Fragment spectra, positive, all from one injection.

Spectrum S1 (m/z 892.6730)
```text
749.5042 (100) [C39H73O13+]
875.6445 (52) [C48H91O13+ (NH3 lost)]
417.3725 (32) [C28H49O2+]
679.4106 (31)
750.5076 (25)
876.6479 (18)
623.3635 (11) [C30H55O13+]
291.2318 (11) [C19H31O2+]
683.4337 (9)
705.4781 (8) [C37H69O12+]
680.4142 (7)
283.2631 (7) [C18H35O2+]
637.4795 (6)
335.2580 (6) [C21H35O3+]
661.4521 (6) [C35H65O11+]
353.2168 (6) [C16H33O8+]
311.2944 (6) [C20H39O2+]
769.4703 (5)
```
Ion formula probably C48H94NO13+. Collision energy 35.

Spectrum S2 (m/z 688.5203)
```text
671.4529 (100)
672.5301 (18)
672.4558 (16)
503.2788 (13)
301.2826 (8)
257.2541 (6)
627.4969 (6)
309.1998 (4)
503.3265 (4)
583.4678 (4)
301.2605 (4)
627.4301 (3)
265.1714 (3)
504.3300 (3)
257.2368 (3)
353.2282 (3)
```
The ion is C34H74NO12+. A better scan would help confirm this. Much of the strong signal is not assigned to this ion. Collision energy 35.

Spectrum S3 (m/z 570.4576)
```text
371.2277 (100) [C16H35O9+]
553.3930 (11)
372.2307 (10)
227.2005 (9) [C14H27O2+]
553.4323 (8) [C29H61O9+ (NH3 lost)]
```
Ion formula probably C29H64NO9+. Collision energy 35.
Chance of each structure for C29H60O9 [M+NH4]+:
0.26 CCCCCCCCCCCC(C)OCCOCCOCCOCCOCCOCCOCCOCCO
0.03 CCCCCCCCCCC(CC)OCCOCCOCCOCCOCCOCCOCCOCCO (in silico)
0.71 none of these

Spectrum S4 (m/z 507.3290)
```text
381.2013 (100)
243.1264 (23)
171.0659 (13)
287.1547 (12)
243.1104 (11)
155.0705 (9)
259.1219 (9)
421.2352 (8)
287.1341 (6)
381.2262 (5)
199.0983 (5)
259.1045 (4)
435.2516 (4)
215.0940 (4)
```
Ion formula probably C29H47O7+. Collision energy 35.

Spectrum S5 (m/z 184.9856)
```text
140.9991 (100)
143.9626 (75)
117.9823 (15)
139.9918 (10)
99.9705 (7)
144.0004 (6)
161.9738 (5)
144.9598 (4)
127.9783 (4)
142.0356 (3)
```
Reads as inorganic or metal-containing ion. Collision energy 35.

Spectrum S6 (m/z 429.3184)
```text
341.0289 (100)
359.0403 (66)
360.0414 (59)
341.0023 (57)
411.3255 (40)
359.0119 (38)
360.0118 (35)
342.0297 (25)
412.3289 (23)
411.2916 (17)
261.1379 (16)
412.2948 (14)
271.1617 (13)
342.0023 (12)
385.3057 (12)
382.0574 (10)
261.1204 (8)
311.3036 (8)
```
Reads as siloxane background ion. A better scan would help confirm this. Collision energy 35.

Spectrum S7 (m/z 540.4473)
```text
327.2013 (100) [C14H31O8+]
523.4201 (17) [C28H59O8+ (NH3 lost)]
397.2948 (9)
328.2047 (9)
495.3891 (5) [C26H55O8+ (C2H7N lost)]
524.4236 (3)
```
Likely formula C28H58O8 ([M+NH4]+, ion C28H62NO8+). Collision energy 35.
Chance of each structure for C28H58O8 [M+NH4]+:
0.10 CCCCCCCCCCCCCCOCCOCCOCCOCCOCCOCCOCCO
0.04 CCCCCCCCCCCCC(C)OCCOCCOCCOCCOCCOCCOCCO (in silico)
0.86 none of these

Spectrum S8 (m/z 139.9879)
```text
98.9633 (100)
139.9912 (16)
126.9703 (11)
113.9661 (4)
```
Reads as inorganic or metal-containing ion. Collision energy 35.

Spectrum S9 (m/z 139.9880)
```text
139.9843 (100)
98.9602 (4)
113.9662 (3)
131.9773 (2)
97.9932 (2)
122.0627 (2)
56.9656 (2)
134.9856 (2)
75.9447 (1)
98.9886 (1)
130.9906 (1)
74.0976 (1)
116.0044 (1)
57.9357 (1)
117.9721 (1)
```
Reads as inorganic or metal-containing ion. Collision energy 35.

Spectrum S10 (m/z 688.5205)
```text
503.3059 (100) [C22H47O12+]
504.3092 (12)
459.2798 (6) [C20H43O11+]
671.4933 (5) [C34H71O12+ (NH3 lost)]
415.2537 (4) [C18H39O10+]
```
Likely formula C34H70O12 ([M+NH4]+, ion C34H74NO12+). Class: Organooxygen compounds. Collision energy 35.
Chance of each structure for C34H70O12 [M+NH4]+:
0.15 CCCCCCCCCCCCOCCOCCOCCOCCOCCOCCOCCOCCOCCOCCOCCO
0.05 CCCCCCCCCCC(C)OCCOCCOCCOCCOCCOCCOCCOCCOCCOCCOCCO (in silico)
0.80 none of these

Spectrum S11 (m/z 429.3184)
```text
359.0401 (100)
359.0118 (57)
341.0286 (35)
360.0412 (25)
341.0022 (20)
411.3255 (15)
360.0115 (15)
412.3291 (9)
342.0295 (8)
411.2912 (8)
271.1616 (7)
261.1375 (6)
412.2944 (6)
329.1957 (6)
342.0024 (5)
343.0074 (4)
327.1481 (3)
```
Reads as siloxane background ion. A better scan would help confirm this. Collision energy 35.

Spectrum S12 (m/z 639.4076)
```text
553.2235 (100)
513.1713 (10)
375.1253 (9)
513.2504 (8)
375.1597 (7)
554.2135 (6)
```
Ion formula probably C33H60NaO10+. Collision energy 35.

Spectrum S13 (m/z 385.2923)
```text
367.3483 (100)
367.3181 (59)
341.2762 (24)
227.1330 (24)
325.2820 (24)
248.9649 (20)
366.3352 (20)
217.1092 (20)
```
The ion is C20H42NaO5+. A better scan would help confirm this. Collision energy 35.

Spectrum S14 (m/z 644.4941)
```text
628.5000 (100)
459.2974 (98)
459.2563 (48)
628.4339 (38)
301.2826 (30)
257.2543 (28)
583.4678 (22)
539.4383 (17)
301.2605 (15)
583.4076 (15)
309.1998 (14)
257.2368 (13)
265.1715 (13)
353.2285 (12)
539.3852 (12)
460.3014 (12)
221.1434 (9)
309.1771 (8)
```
Ion formula probably C32H70NO11+. A better scan would help confirm this. Much of the strong signal is not assigned to this ion. Collision energy 35.

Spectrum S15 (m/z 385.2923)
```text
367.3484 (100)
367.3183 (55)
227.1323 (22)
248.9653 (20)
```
The ion is C20H42NaO5+. A better scan would help confirm this. Collision energy 35.

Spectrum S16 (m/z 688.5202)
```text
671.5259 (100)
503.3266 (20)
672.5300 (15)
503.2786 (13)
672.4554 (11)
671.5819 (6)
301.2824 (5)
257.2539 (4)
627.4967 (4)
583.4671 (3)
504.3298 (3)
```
The ion is C34H74NO12+. A better scan would help confirm this. Much of the strong signal is not assigned to this ion. Collision energy 35.

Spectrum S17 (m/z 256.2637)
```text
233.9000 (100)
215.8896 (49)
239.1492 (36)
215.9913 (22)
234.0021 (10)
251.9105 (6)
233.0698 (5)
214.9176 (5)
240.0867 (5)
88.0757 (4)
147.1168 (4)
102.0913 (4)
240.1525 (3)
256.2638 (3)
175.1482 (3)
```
Ion formula probably C16H34NO+. The call may need more than this one scan. Much of the strong signal is not assigned to this ion. Collision energy 35.

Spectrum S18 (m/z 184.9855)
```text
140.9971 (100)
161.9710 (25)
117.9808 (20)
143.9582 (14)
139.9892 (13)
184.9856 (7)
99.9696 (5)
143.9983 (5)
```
Reads as inorganic or metal-containing ion. Collision energy 35.

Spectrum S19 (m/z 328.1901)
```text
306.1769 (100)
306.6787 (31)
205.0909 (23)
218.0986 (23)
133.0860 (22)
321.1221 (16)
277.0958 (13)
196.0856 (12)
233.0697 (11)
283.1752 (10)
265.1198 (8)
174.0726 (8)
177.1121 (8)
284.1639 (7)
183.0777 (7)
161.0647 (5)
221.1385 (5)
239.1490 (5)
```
Ion formula probably C20H26NO3+. The call may need more than this one scan. Much of the strong signal is not assigned to this ion. Collision energy 35.

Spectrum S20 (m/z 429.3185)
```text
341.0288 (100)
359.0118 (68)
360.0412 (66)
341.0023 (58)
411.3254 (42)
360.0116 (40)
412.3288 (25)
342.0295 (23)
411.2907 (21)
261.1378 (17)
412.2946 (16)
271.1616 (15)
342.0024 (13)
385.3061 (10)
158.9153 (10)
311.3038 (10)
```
Reads as siloxane background ion. A better scan would help confirm this. Collision energy 35.

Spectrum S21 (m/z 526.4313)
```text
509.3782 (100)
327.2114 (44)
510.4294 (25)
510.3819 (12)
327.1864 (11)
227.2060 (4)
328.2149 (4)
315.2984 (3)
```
The ion is C27H60NO8+. A better scan would help confirm this. Much of the strong signal is not assigned to this ion. Collision energy 35.

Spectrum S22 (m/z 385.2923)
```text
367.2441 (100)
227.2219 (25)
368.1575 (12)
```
The ion is C20H42NaO5+. A better scan would help confirm this. Collision energy 35.

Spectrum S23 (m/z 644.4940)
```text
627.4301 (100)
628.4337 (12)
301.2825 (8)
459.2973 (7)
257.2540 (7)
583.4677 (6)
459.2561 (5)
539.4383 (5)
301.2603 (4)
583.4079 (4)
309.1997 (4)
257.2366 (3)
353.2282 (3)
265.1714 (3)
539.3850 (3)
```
Ion formula probably C32H70NO11+. A better scan would help confirm this. Much of the strong signal is not assigned to this ion. Collision energy 35.

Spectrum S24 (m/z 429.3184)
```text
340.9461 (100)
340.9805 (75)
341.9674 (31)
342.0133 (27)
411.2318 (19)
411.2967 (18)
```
Reads as siloxane background ion. A better scan would help confirm this. Collision energy 35.

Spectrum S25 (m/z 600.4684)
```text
415.2538 (100) [C18H39O10+]
416.2570 (11)
583.4412 (6) [C30H63O10+ (NH3 lost)]
371.2277 (4)
327.2014 (3)
```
Tentatively Polidocanol, CCCCCCCCCCCCOCCOCCOCCOCCOCCOCCOCCOCCOCCO or a related isomer (C30H62O10, [M+NH4]+). Class: Organooxygen compounds. Collision energy 35.
Chance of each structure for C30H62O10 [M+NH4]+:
0.30 Polidocanol, CCCCCCCCCCCCOCCOCCOCCOCCOCCOCCOCCOCCOCCO
0.06 CCCCCCCCCCC(C)OCCOCCOCCOCCOCCOCCOCCOCCOCCO (in silico)
0.64 none of these
